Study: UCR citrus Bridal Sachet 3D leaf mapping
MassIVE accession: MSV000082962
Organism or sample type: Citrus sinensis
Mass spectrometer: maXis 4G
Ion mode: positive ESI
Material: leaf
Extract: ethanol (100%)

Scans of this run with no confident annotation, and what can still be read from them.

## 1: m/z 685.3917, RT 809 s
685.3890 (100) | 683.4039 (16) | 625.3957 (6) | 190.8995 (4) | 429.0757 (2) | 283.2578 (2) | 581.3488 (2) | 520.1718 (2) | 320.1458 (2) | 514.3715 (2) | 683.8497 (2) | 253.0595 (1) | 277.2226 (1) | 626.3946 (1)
Ion formula C34H62KO11+; adduct and structure open. This ion alone may not settle the call.

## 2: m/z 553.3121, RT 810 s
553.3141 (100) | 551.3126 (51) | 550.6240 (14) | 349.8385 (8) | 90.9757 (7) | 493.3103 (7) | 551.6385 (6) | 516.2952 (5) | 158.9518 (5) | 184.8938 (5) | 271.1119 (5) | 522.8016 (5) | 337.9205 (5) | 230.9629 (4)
Tentative composition C28H50KO8+. This ion alone may not settle the call.

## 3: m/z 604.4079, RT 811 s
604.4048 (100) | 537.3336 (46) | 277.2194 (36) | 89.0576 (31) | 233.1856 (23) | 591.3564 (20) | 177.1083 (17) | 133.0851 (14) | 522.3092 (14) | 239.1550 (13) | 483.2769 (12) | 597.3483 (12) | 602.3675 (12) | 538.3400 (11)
Tentative composition C28H62NO10S+. This spectrum alone may not be enough to confirm it.

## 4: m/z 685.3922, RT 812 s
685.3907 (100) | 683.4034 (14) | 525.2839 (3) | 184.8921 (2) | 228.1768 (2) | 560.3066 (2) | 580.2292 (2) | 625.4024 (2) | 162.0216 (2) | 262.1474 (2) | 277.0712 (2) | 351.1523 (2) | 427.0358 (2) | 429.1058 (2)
Ion formula C34H62KO11+; adduct and structure open. This ion alone may not settle the call.

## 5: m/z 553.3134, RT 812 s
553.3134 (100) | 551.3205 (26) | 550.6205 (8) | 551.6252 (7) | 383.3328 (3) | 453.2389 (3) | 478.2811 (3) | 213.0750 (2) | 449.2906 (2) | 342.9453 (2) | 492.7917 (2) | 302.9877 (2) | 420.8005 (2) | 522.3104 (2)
Ion formula C28H50KO8+; adduct and structure open. This ion alone may not settle the call.

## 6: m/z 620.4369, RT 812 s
620.4371 (100) [C32H62NO10+ (precursor)] | 603.4105 (28) [C32H59O10+ (loss of NH3)] | 604.4134 (10) | 277.2162 (8) [C18H29O2+] | 133.0847 (8) [C6H13O3+] | 233.1891 (7) | 89.0589 (5) [C4H9O2+] | 177.1119 (4) | 491.2860 (3) [C24H43O10+] | 165.0895 (3) [C10H13O2+] | 121.0644 (3) [C8H9O+] | 605.4170 (2) | 147.0796 (2) [C10H11O+] | 278.2178 (2)
[M+NH4]+ of C32H58O10; best candidate, uncertain: Igepal CA, CC(C)(C)CC(C)(C)c1ccc(OCCOCCOCCOCCOCCOCCOCCOCCOCCO)cc1. Class: Benzene and substituted derivatives.
Structure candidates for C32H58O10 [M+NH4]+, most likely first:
- 0.60 Igepal CA, CC(C)(C)CC(C)(C)c1ccc(OCCOCCOCCOCCOCCOCCOCCOCCOCCO)cc1
- 0.13 CCCCCCCCc1ccc(OCCOCCOCCOCCOCCOCCOCCOCCOCCO)cc1
- 0.27 none of these

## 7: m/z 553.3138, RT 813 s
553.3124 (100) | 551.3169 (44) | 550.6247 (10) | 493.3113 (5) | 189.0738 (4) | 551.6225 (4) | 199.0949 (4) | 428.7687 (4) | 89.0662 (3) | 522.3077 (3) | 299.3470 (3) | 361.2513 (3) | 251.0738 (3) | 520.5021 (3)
Ion formula C28H50KO8+; adduct and structure open. This ion alone may not settle the call.

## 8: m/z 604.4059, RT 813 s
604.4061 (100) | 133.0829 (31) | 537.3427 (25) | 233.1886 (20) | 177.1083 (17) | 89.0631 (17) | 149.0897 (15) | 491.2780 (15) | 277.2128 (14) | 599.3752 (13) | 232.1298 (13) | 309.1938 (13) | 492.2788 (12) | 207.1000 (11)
Tentative composition C28H62NO10S+. This spectrum alone may not be enough to confirm it.

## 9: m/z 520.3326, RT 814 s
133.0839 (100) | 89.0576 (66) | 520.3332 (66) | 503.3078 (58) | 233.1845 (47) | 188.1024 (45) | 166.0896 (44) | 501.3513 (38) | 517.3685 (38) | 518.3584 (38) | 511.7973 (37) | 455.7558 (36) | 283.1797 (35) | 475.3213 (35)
Tentative composition C22H50NO12+. This scan alone may not settle the call. Some main peaks are unassigned, so the spectrum may be mixed.

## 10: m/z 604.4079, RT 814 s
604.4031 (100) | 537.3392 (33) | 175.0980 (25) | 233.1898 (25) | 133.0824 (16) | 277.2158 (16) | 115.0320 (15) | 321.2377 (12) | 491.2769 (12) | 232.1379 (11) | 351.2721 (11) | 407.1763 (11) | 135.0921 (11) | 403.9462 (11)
Tentative composition C28H62NO10S+. This spectrum alone may not be enough to confirm it.

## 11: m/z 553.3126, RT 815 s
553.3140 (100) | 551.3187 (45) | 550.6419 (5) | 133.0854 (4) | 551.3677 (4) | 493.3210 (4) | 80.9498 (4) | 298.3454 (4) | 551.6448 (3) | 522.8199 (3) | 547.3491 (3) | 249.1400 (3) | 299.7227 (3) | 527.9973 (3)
Ion formula C28H50KO8+; adduct and structure open. This ion alone may not settle the call.

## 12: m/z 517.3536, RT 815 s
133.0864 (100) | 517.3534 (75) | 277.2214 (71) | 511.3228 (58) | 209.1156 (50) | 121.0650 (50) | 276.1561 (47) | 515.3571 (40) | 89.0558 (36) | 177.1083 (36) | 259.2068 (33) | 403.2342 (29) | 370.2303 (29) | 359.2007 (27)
Tentative composition C28H51O8+. The selected precursor is its M+2 isotope peak.

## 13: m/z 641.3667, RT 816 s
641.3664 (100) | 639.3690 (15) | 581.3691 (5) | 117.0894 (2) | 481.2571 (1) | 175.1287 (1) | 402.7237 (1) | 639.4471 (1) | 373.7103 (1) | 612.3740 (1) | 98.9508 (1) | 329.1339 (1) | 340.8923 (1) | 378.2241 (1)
Ion formula C32H58KO10+; adduct and structure open. This ion alone may not settle the call.

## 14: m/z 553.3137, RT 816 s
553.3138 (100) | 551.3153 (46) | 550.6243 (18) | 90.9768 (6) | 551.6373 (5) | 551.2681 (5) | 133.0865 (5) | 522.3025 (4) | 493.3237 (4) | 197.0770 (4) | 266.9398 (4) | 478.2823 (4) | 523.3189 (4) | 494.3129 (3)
Ion formula C28H50KO8+; adduct and structure open. This ion alone may not settle the call.

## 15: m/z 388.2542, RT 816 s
371.2263 (100) [C16H35O9+ (loss of NH3)] | 133.0867 (58) [C6H13O3+] | 89.0614 (47) | 221.1341 (25) | 177.1133 (23) | 327.1961 (23) | 87.0432 (19) [C4H7O2+] | 371.2657 (15) | 283.1756 (14) [C12H27O7+] | 372.2197 (14) [C15H34NO9+ (loss of CH4)] | 222.9581 (14) | 90.9766 (11) | 132.9862 (10) | 190.9040 (9)
Tentative composition C16H38NO9+. This scan alone may not settle the call.

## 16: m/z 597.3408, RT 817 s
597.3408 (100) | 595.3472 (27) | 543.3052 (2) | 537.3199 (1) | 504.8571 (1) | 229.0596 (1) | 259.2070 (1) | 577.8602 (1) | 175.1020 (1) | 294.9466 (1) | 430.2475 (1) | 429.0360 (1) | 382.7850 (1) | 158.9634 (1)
Ion formula C30H54KO9+; adduct and structure open. This ion alone may not settle the call.

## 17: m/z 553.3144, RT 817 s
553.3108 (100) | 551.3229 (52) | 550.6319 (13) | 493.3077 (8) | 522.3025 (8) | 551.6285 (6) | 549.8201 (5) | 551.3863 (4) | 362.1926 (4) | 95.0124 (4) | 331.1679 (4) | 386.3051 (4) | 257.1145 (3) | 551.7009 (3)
Ion formula C28H50KO8+; adduct and structure open. This ion alone may not settle the call.

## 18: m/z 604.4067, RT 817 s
604.4073 (100) [C28H62NO10S+ (precursor)] | 537.3428 (42) [C27H53O8S+ (loss of CH9NO2)] | 133.0887 (19) | 177.1102 (17) | 233.1866 (14) | 277.2125 (13) [C18H29O2+] | 306.2003 (12) | 89.0598 (12) [C4H9O2+] | 321.2406 (11) [C20H33O3+] | 491.3245 (11) | 121.0667 (10) [C5H13OS+] | 133.0731 (9) | 597.4064 (9) | 602.3839 (9)
Tentative composition C28H62NO10S+. This spectrum alone may not be enough to confirm it.

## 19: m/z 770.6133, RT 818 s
283.2633 (100) [C18H35O2+] | 770.6144 (61) [C44H84NO9+ (precursor)] | 284.2664 (22) | 713.4428 (9) | 233.1932 (4) | 714.4478 (2) | 277.2210 (2) | 767.5056 (2)
Tentatively CCCCCCCCCCCCCCCC(=O)OCCOCCOCCOCCOCCOCCOCCOc1ccc(CCCCCCCC)cc1 or a related isomer (C44H80O9, [M+NH4]+). Class: Benzene and substituted derivatives. This scan alone may not settle the call.
Structure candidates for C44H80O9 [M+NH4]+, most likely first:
- 0.34 CCCCCCCCCCCCCCCC(=O)OCCOCCOCCOCCOCCOCCOCCOc1ccc(CCCCCCCC)cc1
- 0.03 CCCCCCCCCCCCCCCC(=O)OCCOCCOCCOCCOCCOCCOCCOc1ccc(C(C)(C)CC(C)(C)C)cc1 (in silico)
- 0.63 none of these

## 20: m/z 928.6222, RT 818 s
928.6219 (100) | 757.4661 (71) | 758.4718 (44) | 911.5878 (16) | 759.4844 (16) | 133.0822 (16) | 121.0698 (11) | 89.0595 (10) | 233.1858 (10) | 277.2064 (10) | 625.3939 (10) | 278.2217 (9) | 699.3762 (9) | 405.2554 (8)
Neutral losses: NH3 to 911.5878. Fragments with one fitting formula: 89.0595 C4H9O2+.

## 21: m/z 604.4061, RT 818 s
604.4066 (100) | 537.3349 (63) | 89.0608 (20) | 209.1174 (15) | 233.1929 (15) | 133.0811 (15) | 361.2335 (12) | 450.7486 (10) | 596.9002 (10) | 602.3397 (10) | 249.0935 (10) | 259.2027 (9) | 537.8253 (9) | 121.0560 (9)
Tentative composition C28H62NO10S+. This spectrum alone may not be enough to confirm it.

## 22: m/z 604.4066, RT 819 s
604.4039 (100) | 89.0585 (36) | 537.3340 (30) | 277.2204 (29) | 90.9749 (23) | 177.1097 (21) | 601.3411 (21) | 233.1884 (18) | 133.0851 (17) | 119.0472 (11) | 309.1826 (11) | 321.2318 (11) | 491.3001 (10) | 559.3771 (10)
Tentative composition C28H62NO10S+. This spectrum alone may not be enough to confirm it.

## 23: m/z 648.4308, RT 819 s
648.4359 (100) [C33H62NO11+ (precursor)] | 581.3612 (35) [C32H53O9+ (loss of CH9NO2)] | 177.1063 (30) | 233.1880 (25) | 267.1798 (15) [C12H27O6+] | 133.0882 (15) | 582.3586 (13) [C31H52NO9+ (loss of C2H10O2)] | 277.2204 (12) | 583.1873 (10) | 646.3738 (10) | 89.0604 (9) [C4H9O2+] | 274.1856 (9) | 645.3698 (9) | 215.1692 (8)
Tentative composition C33H62NO11+. This spectrum alone may not be enough to confirm it.

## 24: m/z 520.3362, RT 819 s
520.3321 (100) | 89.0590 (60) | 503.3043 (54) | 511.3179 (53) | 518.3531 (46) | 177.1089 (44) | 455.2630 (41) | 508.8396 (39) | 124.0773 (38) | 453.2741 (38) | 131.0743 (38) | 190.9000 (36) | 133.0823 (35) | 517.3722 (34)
Tentative composition C22H50NO12+. This scan alone may not settle the call. Some main peaks are unassigned, so the spectrum may be mixed.

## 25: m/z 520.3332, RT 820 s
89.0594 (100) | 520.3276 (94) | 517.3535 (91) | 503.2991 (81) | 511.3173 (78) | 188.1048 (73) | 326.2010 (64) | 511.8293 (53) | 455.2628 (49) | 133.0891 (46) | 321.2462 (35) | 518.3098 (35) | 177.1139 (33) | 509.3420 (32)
Tentative composition C22H50NO12+. This scan alone may not settle the call.

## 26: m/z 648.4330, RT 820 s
648.4299 (100) [C33H62NO11+ (precursor)] | 581.3660 (69) [C32H53O9+ (loss of CH9NO2)] | 133.0863 (26) [C6H13O3+] | 165.0935 (16) | 233.1880 (14) | 496.3293 (14) | 603.4092 (13) [C32H59O10+ (loss of CH3NO)] | 121.0631 (13) [C8H9O+] | 446.7079 (12) | 205.1084 (12) | 645.3796 (12) | 244.1661 (12) | 89.0632 (11) | 339.2281 (11) [C23H31O2+]
Tentative composition C33H62NO11+. This spectrum alone may not be enough to confirm it.

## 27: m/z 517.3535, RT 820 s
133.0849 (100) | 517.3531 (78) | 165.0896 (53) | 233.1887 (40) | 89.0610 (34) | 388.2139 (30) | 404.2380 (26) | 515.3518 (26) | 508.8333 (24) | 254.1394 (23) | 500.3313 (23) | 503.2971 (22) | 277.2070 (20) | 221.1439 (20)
Tentative composition C28H51O8+. The selected precursor is its M+2 isotope peak.

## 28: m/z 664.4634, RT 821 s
664.4630 (100) [C34H66NO11+ (precursor)] | 647.4375 (20) [C34H63O11+ (loss of NH3)] | 233.1889 (13) | 277.2144 (9) [C18H29O2+] | 648.4392 (9) | 133.0837 (8) | 89.0591 (7) [C4H9O2+] | 121.0635 (4) [C8H9O+] | 177.1101 (3) | 165.0903 (3) [C10H13O2+] | 147.0796 (3) [C10H11O+] | 278.2173 (2) | 234.1916 (2) | 321.2419 (2) [C20H33O3+]
[M+NH4]+ of C34H62O11; best candidate, uncertain: Oxtoxynol-10, CC(C)(C)CC(C)(C)c1ccc(OCCOCCOCCOCCOCCOCCOCCOCCOCCOCCO)cc1. Class: Benzene and substituted derivatives.
Structure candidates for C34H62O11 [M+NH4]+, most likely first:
- 0.60 Oxtoxynol-10, CC(C)(C)CC(C)(C)c1ccc(OCCOCCOCCOCCOCCOCCOCCOCCOCCOCCO)cc1
- 0.10 CCCCCCCCc1ccc(OCCOCCOCCOCCOCCOCCOCCOCCOCCOCCO)cc1
- 0.04 CCCCCC(C)(C)c1ccc(OCCOCCOCCOCCOCCOCCOCCOCCOCCOCCO)cc1
- 0.26 none of these

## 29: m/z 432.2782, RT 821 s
415.2483 (100) [C18H39O10+ (loss of NH3)] | 416.2531 (35) | 89.0581 (29) [C4H9O2+ (piece *CCOCCO)] | 304.9794 (21) | 226.9483 (20) | 175.1035 (20) | 232.1287 (20) | 432.2796 (18) [C18H42NO10+ (precursor)] | 205.0932 (14) | 350.2136 (13) [C16H32NO7+ (loss of C2H10O3)] | 162.9840 (11) | 233.1958 (11) | 252.9030 (11) | 133.0786 (11)
[M+NH4]+ of C18H38O10, probably Nonaethylene glycol, OCCOCCOCCOCCOCCOCCOCCOCCOCCO. Class: Organooxygen compounds. This scan alone may not settle the call.
Structure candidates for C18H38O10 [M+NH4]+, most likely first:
- 0.81 Nonaethylene glycol, OCCOCCOCCOCCOCCOCCOCCOCCOCCO
- 0.19 none of these
